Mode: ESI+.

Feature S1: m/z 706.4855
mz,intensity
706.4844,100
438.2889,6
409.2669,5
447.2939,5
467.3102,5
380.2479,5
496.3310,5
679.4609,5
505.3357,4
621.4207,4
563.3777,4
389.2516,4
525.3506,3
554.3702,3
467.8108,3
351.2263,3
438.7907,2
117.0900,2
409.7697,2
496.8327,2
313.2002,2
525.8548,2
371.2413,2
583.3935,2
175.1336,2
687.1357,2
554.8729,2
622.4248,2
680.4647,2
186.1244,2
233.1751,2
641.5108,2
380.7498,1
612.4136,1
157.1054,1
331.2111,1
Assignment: Ion formula probably C40H69NO7P+. A better scan would help confirm this. Eluted at 12.1 min.

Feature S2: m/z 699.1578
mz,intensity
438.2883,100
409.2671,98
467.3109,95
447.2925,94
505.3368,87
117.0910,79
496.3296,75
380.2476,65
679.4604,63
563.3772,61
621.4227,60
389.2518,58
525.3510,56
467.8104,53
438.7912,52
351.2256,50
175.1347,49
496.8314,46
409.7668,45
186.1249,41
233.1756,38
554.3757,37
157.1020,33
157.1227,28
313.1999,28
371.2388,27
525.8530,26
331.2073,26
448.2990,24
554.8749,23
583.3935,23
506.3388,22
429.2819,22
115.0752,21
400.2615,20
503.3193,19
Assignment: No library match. Formula: undetermined. Small ions: 157.1020 C12H13+. Eluted at 12.1 min.

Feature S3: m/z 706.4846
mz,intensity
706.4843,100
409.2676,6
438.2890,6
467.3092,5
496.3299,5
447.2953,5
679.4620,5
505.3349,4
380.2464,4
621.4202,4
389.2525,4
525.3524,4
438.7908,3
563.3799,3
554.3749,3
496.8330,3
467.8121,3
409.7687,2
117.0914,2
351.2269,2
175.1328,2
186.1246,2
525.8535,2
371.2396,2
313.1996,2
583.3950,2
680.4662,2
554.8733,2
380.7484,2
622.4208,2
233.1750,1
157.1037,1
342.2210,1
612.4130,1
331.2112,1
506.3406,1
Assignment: Ion formula probably C40H69NO7P+. A better scan would help confirm this. Eluted at 12.1 min.

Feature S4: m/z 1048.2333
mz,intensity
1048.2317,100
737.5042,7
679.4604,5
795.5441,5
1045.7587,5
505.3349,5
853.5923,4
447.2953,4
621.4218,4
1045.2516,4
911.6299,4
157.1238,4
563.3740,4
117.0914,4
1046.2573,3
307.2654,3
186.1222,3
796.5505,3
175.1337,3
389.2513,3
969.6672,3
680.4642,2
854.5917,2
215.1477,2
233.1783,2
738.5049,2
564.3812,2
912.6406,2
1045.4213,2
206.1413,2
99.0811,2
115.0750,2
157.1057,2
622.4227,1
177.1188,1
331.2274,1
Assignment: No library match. Formula: undetermined. Small ions: 99.0811 C6H11O+. Eluted at 12.1 min.

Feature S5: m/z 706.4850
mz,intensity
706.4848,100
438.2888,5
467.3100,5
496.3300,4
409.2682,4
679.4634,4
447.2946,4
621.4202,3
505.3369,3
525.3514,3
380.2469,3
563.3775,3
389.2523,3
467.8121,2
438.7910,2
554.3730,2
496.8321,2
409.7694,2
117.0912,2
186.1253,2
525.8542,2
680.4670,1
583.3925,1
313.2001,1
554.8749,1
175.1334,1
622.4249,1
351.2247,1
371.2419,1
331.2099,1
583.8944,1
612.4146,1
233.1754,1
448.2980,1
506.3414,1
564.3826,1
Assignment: Ion formula probably C40H69NO7P+. A better scan would help confirm this. Eluted at 12.1 min.

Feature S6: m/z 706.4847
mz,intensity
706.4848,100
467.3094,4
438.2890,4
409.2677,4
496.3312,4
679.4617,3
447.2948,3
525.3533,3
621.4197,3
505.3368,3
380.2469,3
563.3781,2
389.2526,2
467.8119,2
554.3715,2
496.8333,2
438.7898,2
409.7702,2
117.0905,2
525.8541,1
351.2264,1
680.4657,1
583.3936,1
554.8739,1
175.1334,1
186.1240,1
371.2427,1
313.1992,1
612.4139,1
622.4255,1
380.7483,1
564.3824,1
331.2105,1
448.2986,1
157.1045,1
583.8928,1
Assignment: Ion formula probably C40H69NO7P+. A better scan would help confirm this. Eluted at 12.2 min.

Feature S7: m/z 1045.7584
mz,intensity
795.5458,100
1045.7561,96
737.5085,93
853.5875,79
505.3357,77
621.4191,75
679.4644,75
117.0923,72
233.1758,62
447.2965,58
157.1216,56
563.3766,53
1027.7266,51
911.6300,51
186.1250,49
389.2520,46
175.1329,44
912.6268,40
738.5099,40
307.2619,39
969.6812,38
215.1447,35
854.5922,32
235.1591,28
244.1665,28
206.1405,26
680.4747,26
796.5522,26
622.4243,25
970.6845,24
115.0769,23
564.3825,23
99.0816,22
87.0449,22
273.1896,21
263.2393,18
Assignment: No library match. Formula: undetermined. Small ions: 117.0923 C6H13O2+, 99.0816 C6H11O+, 87.0449 C4H7O2+. Eluted at 12.2 min.

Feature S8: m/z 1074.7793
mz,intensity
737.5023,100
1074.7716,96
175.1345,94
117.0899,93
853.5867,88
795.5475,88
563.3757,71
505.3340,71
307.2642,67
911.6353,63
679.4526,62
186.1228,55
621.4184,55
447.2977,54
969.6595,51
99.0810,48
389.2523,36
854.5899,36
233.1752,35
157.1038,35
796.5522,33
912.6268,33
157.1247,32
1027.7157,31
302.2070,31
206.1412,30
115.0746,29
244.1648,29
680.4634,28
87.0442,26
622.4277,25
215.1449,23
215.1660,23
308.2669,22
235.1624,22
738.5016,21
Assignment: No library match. Formula: undetermined. Small ions: 99.0810 C6H11O+, 87.0442 C4H7O2+. Eluted at 12.6 min.

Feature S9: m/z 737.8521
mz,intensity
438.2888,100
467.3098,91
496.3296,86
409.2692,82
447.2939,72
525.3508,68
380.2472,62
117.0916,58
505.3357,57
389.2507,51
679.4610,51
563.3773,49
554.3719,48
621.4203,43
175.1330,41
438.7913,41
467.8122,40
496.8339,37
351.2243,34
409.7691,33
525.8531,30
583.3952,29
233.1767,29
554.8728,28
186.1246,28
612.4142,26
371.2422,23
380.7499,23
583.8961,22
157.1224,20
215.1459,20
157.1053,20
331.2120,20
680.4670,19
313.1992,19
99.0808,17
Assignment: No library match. Formula: undetermined. Small ions: 117.0916 C6H13O2+. Eluted at 12.8 min.

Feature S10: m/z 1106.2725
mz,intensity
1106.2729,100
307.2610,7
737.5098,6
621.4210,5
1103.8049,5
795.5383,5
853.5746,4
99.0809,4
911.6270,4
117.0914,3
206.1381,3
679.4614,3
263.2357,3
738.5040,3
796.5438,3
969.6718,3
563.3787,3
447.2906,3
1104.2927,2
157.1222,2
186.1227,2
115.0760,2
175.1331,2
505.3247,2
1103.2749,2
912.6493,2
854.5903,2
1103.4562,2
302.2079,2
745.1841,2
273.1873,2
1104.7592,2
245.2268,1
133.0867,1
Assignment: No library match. Formula: undetermined. Small ions: 133.0867 C6H13O3+, 115.0760 C6H11O2+. Eluted at 12.9 min.

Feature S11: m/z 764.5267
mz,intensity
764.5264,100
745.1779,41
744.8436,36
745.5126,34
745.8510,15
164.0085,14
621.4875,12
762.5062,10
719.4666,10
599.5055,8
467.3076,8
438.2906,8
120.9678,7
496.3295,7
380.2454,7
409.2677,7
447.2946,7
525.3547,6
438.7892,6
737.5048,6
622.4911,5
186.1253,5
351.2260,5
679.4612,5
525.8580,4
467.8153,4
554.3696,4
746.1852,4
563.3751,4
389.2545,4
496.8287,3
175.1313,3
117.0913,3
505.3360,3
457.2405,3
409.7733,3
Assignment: Ion formula probably C43H75NO8P+. A better scan would help confirm this. Eluted at 13.1 min.

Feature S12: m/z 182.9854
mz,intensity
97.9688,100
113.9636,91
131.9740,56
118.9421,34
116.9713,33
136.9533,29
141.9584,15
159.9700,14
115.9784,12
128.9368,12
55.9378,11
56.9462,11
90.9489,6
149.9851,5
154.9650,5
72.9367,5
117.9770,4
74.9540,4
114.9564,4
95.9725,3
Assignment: Likely inorganic or metal-containing ion. Estimated probability 0.80. Eluted at 13.4 min.

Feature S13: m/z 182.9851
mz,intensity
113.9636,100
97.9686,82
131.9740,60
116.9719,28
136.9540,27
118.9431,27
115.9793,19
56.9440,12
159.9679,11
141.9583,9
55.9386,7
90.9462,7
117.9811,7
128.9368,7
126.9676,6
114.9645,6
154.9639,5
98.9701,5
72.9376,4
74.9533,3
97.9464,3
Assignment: Likely inorganic or metal-containing ion. Estimated probability 0.80. Eluted at 13.4 min.

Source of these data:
Source given for the study: food metagenome
Mass spectrometer: maXis
Extract: ethanol
Material: food and beverage
Method: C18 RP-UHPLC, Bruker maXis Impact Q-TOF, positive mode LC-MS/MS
Title: Global Foodomics dataset 3500
